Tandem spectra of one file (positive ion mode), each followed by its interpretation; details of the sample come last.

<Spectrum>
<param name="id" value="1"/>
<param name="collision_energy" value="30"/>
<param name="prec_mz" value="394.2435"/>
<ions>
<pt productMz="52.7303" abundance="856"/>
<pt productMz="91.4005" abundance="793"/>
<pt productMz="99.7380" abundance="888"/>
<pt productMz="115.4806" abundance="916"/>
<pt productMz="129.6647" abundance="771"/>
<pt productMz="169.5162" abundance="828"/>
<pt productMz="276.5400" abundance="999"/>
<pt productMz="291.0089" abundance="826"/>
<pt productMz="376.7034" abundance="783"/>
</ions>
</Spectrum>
Ion formula probably C18H36NO8+. Another ion of the same compound would help confirm this. Some main peaks are unassigned, so the spectrum may be mixed. Retention 11.0 min.

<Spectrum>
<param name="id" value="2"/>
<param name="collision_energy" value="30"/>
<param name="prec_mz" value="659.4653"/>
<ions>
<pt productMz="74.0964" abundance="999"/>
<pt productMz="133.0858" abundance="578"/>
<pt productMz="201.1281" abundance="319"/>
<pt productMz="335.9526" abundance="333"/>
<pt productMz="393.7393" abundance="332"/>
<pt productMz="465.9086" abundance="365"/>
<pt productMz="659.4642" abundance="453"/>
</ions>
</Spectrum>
Ion formula probably C41H64NaO5+. Another ion of the same compound would help confirm this. Some main peaks are unassigned, so the spectrum may be mixed. The spectrum may be mixed. Retention 11.0 min.

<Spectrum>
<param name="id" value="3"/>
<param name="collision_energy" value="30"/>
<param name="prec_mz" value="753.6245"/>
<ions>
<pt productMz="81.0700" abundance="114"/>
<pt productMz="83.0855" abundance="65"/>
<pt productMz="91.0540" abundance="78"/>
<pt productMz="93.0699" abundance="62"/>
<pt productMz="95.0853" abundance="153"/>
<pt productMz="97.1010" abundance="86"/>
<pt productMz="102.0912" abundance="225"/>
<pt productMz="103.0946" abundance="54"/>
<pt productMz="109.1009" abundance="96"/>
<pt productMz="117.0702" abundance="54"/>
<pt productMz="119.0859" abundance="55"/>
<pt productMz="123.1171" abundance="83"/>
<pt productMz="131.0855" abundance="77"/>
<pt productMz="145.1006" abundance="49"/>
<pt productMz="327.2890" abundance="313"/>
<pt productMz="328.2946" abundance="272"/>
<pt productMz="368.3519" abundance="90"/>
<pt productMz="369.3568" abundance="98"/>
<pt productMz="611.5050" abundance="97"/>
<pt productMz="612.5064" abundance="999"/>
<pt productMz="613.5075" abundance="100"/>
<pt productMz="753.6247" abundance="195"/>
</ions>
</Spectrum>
Low-mass fragments fit 131.0855 C10H11+, 109.1009 C8H13+, 102.0912 C5H12NO+, 97.1010 C7H13+, 95.0853 C7H11+, 93.0699 C7H9+, 91.0540 C7H7+, 83.0855 C6H11+, 81.0700 C6H9+. No formula scored well. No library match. The spectrum may be mixed. Retention 11.0 min.

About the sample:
Source: Caenorhabditis elegans
MS platform: Thermo Orbitrap ID-X Tribrid
This injection: genotype: osm-8(dr170) ptr-23(dr180) double mutant; material: whole worms (day 1 adults); method: positive mode lipidomics, C18; medium: NGM plates with OP50, 51 mM NaCl; time: day 1 adult; chromatography: Reversed phase; Thermo Accucore Vanquish C18+ UHPLC (100 x 2.1mm, 1.5um)
Project: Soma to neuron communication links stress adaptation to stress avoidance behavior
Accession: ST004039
